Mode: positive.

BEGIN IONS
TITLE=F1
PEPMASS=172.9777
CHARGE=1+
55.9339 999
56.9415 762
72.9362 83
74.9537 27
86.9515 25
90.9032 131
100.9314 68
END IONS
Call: Reads as inorganic or metal-containing ion. Eluted at 0.4 min.

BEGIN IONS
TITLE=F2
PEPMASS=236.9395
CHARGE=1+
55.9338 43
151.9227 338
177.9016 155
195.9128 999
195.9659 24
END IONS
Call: Reads as inorganic or metal-containing ion. Eluted at 0.4 min.

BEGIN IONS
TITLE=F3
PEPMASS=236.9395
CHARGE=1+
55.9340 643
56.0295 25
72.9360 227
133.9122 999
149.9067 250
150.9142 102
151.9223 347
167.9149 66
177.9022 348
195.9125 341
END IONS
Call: Reads as inorganic or metal-containing ion. Eluted at 0.4 min.

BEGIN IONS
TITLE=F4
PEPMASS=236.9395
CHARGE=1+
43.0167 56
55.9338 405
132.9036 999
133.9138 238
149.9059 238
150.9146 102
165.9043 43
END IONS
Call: Reads as inorganic or metal-containing ion. Eluted at 0.4 min.

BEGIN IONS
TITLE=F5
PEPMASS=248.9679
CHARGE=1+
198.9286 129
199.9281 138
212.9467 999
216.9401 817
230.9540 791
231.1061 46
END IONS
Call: Reads as inorganic or metal-containing ion. Eluted at 0.4 min.

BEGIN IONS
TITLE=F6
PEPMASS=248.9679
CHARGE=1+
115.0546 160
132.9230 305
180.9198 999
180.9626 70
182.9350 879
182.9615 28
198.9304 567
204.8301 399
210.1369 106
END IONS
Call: Reads as inorganic or metal-containing ion. Eluted at 0.4 min.

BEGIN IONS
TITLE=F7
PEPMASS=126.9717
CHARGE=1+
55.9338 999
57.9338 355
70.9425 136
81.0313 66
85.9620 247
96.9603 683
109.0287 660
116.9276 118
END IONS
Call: Reads as inorganic or metal-containing ion. Eluted at 0.4 min.

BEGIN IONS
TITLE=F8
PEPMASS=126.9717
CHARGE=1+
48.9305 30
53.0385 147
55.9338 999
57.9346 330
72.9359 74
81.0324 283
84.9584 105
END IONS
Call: Best ion formula, uncertain: C3H5Cl2O+. This scan alone may not settle the call. Some main peaks are unassigned, so the spectrum may be mixed. Eluted at 0.4 min.

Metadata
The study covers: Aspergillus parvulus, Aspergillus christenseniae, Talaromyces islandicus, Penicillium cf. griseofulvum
Mass spectrometer: 6545 Q-TOF LC/MS
Dataset: Production of fungal quinones - problems and prospects MS data
MassIVE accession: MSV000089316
